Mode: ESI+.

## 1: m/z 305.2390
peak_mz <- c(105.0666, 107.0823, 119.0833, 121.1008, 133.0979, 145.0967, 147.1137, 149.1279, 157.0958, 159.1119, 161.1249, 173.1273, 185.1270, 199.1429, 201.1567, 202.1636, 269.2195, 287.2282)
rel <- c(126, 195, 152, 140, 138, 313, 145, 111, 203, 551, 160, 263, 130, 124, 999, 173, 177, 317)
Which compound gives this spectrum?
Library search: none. No formula scored well. Precursor loses H2O to 287.2282, 2 H2O to 269.2195. tR 397 s.

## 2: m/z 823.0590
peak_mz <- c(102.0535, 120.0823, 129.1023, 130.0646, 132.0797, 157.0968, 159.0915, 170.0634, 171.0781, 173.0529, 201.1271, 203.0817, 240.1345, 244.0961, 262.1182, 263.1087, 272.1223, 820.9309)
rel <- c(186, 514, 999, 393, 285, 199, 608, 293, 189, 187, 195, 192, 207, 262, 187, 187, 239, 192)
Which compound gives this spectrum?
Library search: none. No formula scored well. Low-mass fragments fit 130.0646 C9H8N+, 102.0535 C4H8NO2+. Commonly read as 130.0646 (indole methylene), though other structures fit. tR 362 s.

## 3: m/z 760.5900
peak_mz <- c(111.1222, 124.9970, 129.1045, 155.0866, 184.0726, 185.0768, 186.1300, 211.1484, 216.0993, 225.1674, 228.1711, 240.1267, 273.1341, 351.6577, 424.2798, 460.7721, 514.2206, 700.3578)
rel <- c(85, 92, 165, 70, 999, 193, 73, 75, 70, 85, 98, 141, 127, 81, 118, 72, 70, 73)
label <- c(NA, NA, NA, NA, "C5H15NO4P+", NA, NA, "C16H19+", "C6H19NO5P+", NA, NA, NA, NA, NA, "C20H43NO6P+", NA, NA, NA)
Identity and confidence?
Tentatively the lipid PC 34:1 (C42H82NO8P, [M+H]+). This scan alone may not settle the call. tR 371 s.

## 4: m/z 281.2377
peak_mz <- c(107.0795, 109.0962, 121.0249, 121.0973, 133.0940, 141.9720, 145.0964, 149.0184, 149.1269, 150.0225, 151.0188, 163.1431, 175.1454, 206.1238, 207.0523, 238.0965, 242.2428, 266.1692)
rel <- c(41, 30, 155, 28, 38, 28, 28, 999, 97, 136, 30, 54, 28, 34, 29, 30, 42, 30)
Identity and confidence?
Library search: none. No formula scored well. tR 394 s.

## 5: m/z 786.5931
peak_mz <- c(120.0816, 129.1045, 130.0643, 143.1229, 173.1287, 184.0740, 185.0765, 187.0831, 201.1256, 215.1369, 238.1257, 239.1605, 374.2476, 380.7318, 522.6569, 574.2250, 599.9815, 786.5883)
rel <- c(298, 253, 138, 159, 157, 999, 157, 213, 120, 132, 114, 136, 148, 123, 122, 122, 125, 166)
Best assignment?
Best ion formula, uncertain: C44H85NO8P+. This scan alone may not settle the call. tR 372 s.

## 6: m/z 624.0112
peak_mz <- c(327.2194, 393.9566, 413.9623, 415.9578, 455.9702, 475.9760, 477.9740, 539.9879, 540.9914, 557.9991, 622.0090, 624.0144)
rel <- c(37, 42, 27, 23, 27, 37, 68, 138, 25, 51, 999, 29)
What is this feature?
Reads as inorganic or metal-containing ion. tR 394 s.

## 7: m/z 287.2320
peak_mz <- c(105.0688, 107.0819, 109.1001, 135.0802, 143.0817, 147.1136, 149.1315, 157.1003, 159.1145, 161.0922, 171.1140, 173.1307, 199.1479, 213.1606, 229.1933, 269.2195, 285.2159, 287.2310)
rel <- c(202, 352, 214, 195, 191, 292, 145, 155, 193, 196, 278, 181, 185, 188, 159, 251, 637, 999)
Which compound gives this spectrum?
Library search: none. Ranked ion formulas (unconfirmed): C15H31N2O3+ (80% of fragment height). The first would be C15H30N2O3 as [M+H]+. Assuming C15H31N2O3+: fragments: 269.2195 C15H29N2O2+, 213.1606 C11H21N2O2+, 173.1307 C13H17+, 161.0922 C6H13N2O3+, 157.1003 C12H13+, 149.1315 C11H17+, 147.1136 C6H15N2O2+, 143.0817 C6H11N2O2+, 135.0802 C9H11O+, 109.1001 C8H13+, 107.0819 C3H11N2O2+, 105.0688 C8H9+. tR 406 s.

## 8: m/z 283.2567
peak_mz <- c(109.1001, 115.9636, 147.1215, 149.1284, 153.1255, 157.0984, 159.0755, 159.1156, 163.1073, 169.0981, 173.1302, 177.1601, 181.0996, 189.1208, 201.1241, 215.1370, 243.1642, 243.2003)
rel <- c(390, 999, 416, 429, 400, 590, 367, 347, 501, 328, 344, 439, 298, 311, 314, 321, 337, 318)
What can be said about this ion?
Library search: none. No formula scored well. tR 402 s.

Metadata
Instrument: maXis
Run type: blank
Method: aqueous extract, maXis
Dataset: Human dataset
MassIVE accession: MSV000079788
